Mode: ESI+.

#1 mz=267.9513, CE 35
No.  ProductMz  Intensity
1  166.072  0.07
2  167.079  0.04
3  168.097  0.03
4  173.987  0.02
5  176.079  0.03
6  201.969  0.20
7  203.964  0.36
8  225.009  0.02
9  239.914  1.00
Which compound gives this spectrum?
Likely inorganic or metal-containing ion. A better scan would help confirm this. RT = 1.0 min

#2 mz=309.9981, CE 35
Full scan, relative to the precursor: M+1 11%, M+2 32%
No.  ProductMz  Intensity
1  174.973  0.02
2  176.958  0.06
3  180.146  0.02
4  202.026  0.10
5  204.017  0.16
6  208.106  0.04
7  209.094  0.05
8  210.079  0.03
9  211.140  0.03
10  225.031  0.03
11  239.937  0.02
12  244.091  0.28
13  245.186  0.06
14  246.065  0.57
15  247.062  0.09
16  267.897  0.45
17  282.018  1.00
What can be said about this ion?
Likely inorganic or metal-containing ion. A better scan would help confirm this. RT = 1.0 min

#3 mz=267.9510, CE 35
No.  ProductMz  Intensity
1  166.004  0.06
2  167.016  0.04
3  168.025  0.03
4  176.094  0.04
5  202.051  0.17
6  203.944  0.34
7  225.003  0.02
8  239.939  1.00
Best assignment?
Likely inorganic or metal-containing ion. A better scan would help confirm this. RT = 1.1 min

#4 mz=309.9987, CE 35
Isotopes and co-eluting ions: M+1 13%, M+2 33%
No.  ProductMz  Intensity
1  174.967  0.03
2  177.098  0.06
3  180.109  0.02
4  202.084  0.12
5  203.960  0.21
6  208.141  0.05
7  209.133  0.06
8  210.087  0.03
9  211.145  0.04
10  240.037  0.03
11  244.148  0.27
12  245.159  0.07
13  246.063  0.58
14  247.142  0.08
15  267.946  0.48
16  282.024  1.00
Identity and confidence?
Likely inorganic or metal-containing ion. A better scan would help confirm this. RT = 1.1 min

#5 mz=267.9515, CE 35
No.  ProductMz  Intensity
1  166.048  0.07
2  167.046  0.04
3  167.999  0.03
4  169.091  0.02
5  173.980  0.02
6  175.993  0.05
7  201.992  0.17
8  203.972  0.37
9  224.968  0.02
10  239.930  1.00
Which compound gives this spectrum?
Likely inorganic or metal-containing ion. RT = 1.1 min

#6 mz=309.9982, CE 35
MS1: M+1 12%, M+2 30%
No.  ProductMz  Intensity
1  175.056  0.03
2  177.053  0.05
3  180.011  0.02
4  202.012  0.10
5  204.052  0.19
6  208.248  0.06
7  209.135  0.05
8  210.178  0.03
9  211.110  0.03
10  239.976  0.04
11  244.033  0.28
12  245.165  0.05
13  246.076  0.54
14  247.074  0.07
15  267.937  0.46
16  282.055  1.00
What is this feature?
Likely inorganic or metal-containing ion. A better scan would help confirm this. RT = 1.1 min

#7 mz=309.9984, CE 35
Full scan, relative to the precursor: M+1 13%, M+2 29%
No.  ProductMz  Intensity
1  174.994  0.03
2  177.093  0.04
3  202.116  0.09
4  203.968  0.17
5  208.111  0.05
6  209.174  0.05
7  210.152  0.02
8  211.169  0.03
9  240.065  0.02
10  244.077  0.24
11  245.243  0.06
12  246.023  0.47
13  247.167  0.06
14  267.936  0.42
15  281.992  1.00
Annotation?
Likely inorganic or metal-containing ion. A better scan would help confirm this. RT = 1.1 min

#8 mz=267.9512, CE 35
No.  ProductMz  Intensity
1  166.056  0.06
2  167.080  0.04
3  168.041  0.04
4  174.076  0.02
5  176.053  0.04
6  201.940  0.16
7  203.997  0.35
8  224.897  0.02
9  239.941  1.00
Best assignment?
Likely inorganic or metal-containing ion. A better scan would help confirm this. RT = 1.1 min

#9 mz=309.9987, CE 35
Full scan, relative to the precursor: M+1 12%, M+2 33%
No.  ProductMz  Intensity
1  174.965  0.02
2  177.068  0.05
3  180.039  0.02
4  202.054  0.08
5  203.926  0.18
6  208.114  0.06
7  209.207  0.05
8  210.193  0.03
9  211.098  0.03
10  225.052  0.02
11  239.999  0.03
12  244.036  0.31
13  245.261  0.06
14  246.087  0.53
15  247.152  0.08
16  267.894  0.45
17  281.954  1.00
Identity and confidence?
Likely inorganic or metal-containing ion. A better scan would help confirm this. RT = 1.2 min

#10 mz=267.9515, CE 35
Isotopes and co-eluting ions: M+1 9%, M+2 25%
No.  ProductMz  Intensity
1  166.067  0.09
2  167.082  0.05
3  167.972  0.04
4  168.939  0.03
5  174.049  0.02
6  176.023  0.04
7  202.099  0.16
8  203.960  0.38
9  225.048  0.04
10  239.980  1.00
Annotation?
Likely inorganic or metal-containing ion. RT = 1.2 min

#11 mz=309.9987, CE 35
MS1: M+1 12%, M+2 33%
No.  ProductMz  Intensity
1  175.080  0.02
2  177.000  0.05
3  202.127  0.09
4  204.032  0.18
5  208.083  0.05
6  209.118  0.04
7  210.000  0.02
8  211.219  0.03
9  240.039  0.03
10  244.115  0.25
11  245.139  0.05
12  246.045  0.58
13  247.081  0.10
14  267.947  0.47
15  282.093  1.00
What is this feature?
Likely inorganic or metal-containing ion. A better scan would help confirm this. RT = 1.2 min

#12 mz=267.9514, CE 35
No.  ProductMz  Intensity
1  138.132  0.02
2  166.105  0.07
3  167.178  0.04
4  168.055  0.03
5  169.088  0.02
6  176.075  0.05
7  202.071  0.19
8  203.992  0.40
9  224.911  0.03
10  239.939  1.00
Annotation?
Likely inorganic or metal-containing ion. A better scan would help confirm this. RT = 1.2 min

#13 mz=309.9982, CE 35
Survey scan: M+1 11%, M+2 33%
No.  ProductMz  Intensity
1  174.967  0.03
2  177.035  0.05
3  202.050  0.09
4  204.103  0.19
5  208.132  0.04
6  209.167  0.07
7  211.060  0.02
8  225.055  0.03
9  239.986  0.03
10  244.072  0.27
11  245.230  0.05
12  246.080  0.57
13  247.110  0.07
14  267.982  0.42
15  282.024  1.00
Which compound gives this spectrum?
Likely inorganic or metal-containing ion. A better scan would help confirm this. RT = 1.2 min

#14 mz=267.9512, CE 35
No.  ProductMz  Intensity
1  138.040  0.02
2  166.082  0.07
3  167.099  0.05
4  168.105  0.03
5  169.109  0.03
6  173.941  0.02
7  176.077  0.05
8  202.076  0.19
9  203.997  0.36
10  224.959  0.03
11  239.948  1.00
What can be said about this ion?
Likely inorganic or metal-containing ion. A better scan would help confirm this. RT = 1.2 min

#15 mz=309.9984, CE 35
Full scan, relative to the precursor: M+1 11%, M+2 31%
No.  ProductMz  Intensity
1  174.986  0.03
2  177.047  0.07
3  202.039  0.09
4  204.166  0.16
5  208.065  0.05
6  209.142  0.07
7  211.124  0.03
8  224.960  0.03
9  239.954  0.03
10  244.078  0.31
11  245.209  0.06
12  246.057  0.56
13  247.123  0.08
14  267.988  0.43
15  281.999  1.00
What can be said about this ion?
Likely inorganic or metal-containing ion. A better scan would help confirm this. RT = 1.2 min

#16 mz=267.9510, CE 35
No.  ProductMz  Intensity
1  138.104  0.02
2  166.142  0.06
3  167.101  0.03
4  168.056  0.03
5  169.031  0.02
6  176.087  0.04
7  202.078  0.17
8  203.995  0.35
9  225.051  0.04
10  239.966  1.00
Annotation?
Likely inorganic or metal-containing ion. A better scan would help confirm this. RT = 1.2 min

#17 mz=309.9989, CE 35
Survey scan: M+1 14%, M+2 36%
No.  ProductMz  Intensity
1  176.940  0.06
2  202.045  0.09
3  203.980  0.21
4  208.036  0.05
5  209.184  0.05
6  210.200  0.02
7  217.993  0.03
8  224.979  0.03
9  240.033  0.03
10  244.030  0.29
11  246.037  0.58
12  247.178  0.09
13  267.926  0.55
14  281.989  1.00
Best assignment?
Likely inorganic or metal-containing ion. A better scan would help confirm this. RT = 1.3 min

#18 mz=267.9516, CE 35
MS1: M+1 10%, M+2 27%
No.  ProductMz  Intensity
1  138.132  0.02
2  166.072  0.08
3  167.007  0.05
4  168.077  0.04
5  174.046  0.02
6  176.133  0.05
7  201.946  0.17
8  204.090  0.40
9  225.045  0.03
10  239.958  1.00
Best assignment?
Likely inorganic or metal-containing ion. A better scan would help confirm this. RT = 1.3 min

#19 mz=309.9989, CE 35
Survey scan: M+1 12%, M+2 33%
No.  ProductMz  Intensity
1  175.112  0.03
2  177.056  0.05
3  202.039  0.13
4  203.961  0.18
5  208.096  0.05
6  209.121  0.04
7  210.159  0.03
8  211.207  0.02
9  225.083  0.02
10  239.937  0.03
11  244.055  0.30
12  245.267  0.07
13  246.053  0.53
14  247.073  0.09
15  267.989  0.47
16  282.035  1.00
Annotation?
Likely inorganic or metal-containing ion. A better scan would help confirm this. RT = 1.3 min

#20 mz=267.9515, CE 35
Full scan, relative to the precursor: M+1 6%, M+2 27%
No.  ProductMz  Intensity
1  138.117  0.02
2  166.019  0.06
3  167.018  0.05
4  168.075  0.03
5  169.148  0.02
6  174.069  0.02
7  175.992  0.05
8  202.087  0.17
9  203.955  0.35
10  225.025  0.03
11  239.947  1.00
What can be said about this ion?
Likely inorganic or metal-containing ion. A better scan would help confirm this. RT = 1.3 min

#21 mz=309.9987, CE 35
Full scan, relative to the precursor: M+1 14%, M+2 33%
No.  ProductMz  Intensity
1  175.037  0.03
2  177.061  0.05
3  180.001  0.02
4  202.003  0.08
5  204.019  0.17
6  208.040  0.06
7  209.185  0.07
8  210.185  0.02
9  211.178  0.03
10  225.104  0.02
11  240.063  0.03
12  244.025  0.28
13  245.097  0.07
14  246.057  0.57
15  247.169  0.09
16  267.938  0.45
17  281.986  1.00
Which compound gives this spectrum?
Likely inorganic or metal-containing ion. A better scan would help confirm this. RT = 1.3 min

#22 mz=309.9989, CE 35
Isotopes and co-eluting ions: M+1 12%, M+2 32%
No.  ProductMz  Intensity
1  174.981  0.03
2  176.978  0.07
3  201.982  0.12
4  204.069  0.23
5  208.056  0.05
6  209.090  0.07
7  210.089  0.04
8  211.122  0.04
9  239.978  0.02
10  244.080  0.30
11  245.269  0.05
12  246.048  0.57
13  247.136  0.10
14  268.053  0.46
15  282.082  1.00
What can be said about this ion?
Likely inorganic or metal-containing ion. A better scan would help confirm this. RT = 1.3 min

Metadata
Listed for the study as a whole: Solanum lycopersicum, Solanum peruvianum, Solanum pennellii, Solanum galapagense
Mass spectrometer: LTQ-FT (Thermo Fisher Scientific)
This injection: organism: Solanum galapagense; tissue: fruit; cultivar: LA1408
Project: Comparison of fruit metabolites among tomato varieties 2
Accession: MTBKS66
